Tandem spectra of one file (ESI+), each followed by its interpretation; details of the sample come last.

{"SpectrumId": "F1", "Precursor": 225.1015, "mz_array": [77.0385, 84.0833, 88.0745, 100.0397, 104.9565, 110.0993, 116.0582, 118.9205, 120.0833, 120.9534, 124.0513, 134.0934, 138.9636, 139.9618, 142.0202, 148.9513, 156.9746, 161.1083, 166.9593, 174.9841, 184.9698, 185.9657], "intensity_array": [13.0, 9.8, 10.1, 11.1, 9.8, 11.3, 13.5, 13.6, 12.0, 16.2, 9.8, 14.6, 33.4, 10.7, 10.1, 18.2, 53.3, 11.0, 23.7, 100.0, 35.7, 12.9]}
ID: By mass alone: 88.0745 C4H10NO+, 77.0385 C6H5+. Formula: undetermined. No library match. Observed at 1.4 min.

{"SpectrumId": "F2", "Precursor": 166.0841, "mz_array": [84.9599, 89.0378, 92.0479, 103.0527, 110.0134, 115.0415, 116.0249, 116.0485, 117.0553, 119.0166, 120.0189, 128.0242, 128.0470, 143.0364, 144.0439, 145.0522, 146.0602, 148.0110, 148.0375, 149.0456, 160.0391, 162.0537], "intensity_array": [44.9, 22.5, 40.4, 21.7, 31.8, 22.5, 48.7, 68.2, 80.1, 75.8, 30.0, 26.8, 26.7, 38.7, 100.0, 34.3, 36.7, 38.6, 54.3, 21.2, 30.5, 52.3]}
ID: By mass alone: 89.0378 C7H5+. Formula: undetermined. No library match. Observed at 1.7 min.

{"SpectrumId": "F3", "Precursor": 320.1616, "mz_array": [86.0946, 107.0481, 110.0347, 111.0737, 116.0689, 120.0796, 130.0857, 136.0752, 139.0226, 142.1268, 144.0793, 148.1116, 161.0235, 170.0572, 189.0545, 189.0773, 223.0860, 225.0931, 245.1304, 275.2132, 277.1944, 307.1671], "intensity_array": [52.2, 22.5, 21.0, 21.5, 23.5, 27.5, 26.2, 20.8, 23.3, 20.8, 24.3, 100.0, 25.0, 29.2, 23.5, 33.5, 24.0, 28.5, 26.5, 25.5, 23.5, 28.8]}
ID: Precursor loses C2H5NO2 to 245.1304. By mass alone: 148.1116 C10H14N+. Formula: undetermined. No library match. Observed at 2.5 min.

{"SpectrumId": "F4", "Precursor": 480.2463, "mz_array": [84.0450, 86.0960, 110.0684, 116.0721, 120.0815, 121.0812, 122.0605, 130.0650, 130.0809, 136.0768, 147.1125, 157.0954, 159.0917, 162.0891, 187.1084, 194.1188, 197.1253, 243.1504, 280.1398, 285.0951, 316.0951, 480.2459], "intensity_array": [5.7, 5.8, 7.1, 6.3, 11.7, 5.0, 5.0, 6.5, 6.5, 8.9, 8.0, 5.3, 8.6, 4.8, 6.4, 5.0, 4.6, 6.0, 5.6, 4.7, 4.8, 100.0], "ion": ["C4H6NO+", "C5H12N+", "C3H9N3Na+", "", "C8H10N+", "", "C7H8NO+", "C9H8N+", "", "", "C6H15N2O2+", "C5H14N2NaO2+", "C10H11N2+", "C8H13NNaO+", "", "", "C8H18N2NaO2+", "C15H19N2O+", "", "C14H16NNaO4+•", "", "C25H35N3NaO5+ (precursor)"]}
ID: Likely formula C25H35N3O5 ([M+Na]+, ion C25H35N3NaO5+). Class: Phenols. This ion alone may not settle the call. Estimated probability 0.83. Observed at 2.9 min.

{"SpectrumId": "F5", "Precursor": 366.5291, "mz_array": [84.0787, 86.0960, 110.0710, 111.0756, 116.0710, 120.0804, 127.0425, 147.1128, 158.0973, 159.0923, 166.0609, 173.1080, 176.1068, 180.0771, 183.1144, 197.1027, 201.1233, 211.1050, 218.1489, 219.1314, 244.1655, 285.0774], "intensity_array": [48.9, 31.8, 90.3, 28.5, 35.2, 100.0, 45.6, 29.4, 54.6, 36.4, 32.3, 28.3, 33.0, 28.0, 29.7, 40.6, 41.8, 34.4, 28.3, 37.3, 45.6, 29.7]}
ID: By mass alone: 158.0973 C11H12N+, 120.0804 C8H10N+, 116.0710 C5H10NO2+, 86.0960 C5H12N+. Formula: undetermined. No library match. Observed at 3.0 min.

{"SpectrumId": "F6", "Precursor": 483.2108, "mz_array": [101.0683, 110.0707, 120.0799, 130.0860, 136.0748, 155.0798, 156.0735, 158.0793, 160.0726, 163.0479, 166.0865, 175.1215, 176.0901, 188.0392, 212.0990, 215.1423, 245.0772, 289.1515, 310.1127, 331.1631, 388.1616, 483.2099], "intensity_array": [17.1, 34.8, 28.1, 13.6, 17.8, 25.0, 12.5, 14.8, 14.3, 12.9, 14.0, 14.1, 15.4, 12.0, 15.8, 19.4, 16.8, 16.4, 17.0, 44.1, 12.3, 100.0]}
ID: By mass alone: 110.0707 C5H8N3+. Formula: undetermined. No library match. Observed at 3.3 min.

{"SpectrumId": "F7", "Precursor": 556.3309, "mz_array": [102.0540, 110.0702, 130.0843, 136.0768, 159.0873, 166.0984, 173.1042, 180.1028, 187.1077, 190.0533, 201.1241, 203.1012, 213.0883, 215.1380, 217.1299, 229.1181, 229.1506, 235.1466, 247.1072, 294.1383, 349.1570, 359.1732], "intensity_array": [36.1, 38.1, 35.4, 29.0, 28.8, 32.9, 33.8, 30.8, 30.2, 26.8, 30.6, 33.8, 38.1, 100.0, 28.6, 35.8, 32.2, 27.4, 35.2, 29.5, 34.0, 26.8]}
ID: By mass alone: 102.0540 C4H8NO2+. Formula: undetermined. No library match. Observed at 3.3 min.

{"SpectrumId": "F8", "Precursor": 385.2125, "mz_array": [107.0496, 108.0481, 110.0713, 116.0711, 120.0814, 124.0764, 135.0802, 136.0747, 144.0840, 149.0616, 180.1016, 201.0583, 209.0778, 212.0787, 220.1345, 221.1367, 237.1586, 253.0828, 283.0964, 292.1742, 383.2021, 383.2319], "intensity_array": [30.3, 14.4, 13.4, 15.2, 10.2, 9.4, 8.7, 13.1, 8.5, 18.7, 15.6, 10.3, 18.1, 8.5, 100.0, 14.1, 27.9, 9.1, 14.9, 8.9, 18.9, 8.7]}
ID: Tentative composition C22H29N2O4+. Observed at 3.6 min.

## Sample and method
Organism: Mus musculus
Mass spectrometer: maXis
Run details: time: day of treatment: d5; treatment stage: Treatment; treatment: HMO in drinking water; method: C18 reverse phase, positive ESI LC-MS/MS; material: feces
Repository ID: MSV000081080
